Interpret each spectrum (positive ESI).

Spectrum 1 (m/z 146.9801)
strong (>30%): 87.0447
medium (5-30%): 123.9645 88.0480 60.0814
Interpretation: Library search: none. Formula: undetermined.

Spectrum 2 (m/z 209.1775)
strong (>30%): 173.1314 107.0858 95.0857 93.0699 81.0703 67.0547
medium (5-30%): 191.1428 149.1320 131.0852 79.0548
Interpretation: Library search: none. Formula: undetermined.

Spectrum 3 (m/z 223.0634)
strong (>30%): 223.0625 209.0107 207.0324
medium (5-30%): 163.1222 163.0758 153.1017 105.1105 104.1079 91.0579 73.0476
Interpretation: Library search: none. Formula: undetermined.

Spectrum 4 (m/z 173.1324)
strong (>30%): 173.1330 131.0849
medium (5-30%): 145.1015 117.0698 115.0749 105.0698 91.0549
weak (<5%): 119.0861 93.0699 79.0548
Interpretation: The ion is C13H17+.

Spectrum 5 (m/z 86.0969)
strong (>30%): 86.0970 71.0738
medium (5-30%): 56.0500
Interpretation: Tentative composition C5H12N+. Estimated probability 0.84.
Possible structures (probability): n,n,n-trimethylethenaminium, C=C[N+](C)(C)C as [M]+: 17% | diethyl(methanidylidene)azanium, [CH-]=[N+](CC)CC as [M+H]+: 7% | N-ethenyl-N-methylethanamine, C=CN(C)CC as [M+H]+: 3% | none of these: 73%
Assigned peaks: 86.0970 precursor | 56.0500 C3H6N+ loss of C2H6

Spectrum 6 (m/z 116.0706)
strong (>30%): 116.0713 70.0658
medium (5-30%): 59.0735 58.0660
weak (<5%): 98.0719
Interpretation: Likely Proline, O=C(O)C1CCCN1 (C5H9NO2, [M+H]+). Likely class: Carboxylic acids and derivatives. Estimated probability 0.78.
Possible structures for C5H9NO2 [M+H]+ (probability): Proline, O=C(O)C1CCCN1: 78% | 2-(prop-1-enylamino)acetic acid, CC=CNCC(=O)O: 3% | none of these: 19%
Assigned peaks: 116.0713 precursor | 70.0658 C4H8N+ pyrrolinium (proline/pyrrolidine immonium) | 58.0660 C3H8N+ loss of C2H2O2

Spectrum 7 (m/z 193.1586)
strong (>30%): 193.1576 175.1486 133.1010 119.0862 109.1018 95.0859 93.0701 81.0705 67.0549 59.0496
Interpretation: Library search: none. Ranked ion formulas (unconfirmed): C13H21O+, score 0.96. Assuming C13H21O+: fragments: 175.1486 C13H19+, 133.1010 C10H13+, 119.0862 C9H11+, 109.1018 C8H13+, 95.0859 C7H11+, 93.0701 C7H9+, 81.0705 C6H9+, 67.0549 C5H7+, 59.0496 C3H7O+. Mass differences fit H2O to 175.1486.

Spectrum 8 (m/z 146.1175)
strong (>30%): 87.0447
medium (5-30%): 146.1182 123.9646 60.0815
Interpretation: Likely Acetylcholine, CC(=O)OCC[N+](C)(C)C (C7H16NO2, [M]+). Likely class: Organonitrogen compounds. Estimated probability 0.71.
Possible structures for C7H16NO2 [M]+ (probability): Acetylcholine, CC(=O)OCC[N+](C)(C)C: 71% | Deoxycarnitine, C[N+](C)(C)CCCC(=O)O: 5% | none of these: 24%
Assigned peaks: 146.1182 precursor | 87.0447 C4H7O2+ from *CCOC(C)=O | 60.0815 C3H10N+ protonated trimethylamine

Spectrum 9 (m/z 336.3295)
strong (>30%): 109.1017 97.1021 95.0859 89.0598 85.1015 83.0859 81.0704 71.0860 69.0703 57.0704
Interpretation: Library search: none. Formula: undetermined. Small ions: 109.1017 C8H13+, 95.0859 C7H11+, 89.0598 C4H9O2+, 85.1015 C6H13+, 83.0859 C6H11+, 81.0704 C6H9+, 71.0860 C5H11+, 69.0703 C5H9+, 57.0704 C4H9+.

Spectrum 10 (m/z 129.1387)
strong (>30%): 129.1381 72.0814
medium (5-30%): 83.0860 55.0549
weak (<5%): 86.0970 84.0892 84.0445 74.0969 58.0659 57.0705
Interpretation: Ion C7H17N2+, likely [M+H]+ of C7H16N2; structure open. Estimated probability 0.86.
Assigned peaks: 129.1381 precursor | 86.0970 C5H12N+ loss of C2H5N | 83.0860 C6H11+ loss of CH6N2 | 74.0969 C4H12N+ loss of C3H5N | 72.0814 C4H10N+ loss of C3H7N | 58.0659 C3H8N+ loss of C4H9N | 57.0705 C4H9+ loss of C3H8N2 | 55.0549 C4H7+ loss of C3H10N2

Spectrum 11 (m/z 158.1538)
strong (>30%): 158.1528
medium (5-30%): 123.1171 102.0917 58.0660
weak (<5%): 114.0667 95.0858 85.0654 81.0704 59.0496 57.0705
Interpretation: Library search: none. Formula: undetermined. Mass differences fit H2O + NH3 to 123.1171, C4H8 to 102.0917. Small ions: 102.0917 C5H12NO+, 85.0654 C5H9O+, 59.0496 C3H7O+, 57.0705 C4H9+.

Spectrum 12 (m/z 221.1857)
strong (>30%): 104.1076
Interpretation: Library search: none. Ranked ion formulas (unconfirmed): C10H25N2O3+, score 0.86. Small ions: 104.1076 C5H14NO+.

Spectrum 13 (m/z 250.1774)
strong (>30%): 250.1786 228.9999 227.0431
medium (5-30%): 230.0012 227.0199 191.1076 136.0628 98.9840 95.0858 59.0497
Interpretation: The ion is C13H25NNaO2+. This ion alone may not settle the call.

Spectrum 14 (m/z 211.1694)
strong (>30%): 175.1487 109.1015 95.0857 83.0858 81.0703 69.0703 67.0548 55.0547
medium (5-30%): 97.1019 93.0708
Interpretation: Probably FA 13:1;O, C13H24O3, as [M+H-H2O]+. Estimated probability 0.74.
Assigned peaks: 175.1487 C13H19+ loss of 2 H2O | 109.1015 C8H13+ loss of C5H10O2 | 97.1019 C7H13+ loss of C6H10O2 | 95.0857 C7H11+ loss of C6H12O2 | 93.0708 C7H9+ loss of C6H14O2 | 83.0858 C6H11+ loss of C7H12O2 | 81.0703 C6H9+ loss of C7H14O2 | 69.0703 C5H9+ loss of C8H14O2 | 67.0548 C5H7+ loss of C8H16O2 | 55.0547 C4H7+ loss of C9H16O2

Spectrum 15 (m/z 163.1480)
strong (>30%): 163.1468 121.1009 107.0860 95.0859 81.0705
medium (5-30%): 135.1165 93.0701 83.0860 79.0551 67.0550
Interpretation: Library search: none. Formula: undetermined. Mass differences fit C2H4 to 135.1165, C3H6 to 121.1009, C4H8 to 107.0860, C5H8 to 95.0859. Small ions: 107.0860 C8H11+, 95.0859 C7H11+, 93.0701 C7H9+, 83.0860 C6H11+, 81.0705 C6H9+.

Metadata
Organism listed for the study: Rattus norvegicus
Acquired on: Thermo Q Exactive HF-X Orbitrap
Preparation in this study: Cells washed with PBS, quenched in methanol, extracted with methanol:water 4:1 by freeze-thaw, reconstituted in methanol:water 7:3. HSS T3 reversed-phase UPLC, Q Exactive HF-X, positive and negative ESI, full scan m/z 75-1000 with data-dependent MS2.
Run details: method: positive ion mode, reversed phase HSS T3; material: Rat H9C2 cell line; chromatography: Reversed phase; ACQUITY UPLC HSS T3 (100 x 2.1mm,1.8um)
Project: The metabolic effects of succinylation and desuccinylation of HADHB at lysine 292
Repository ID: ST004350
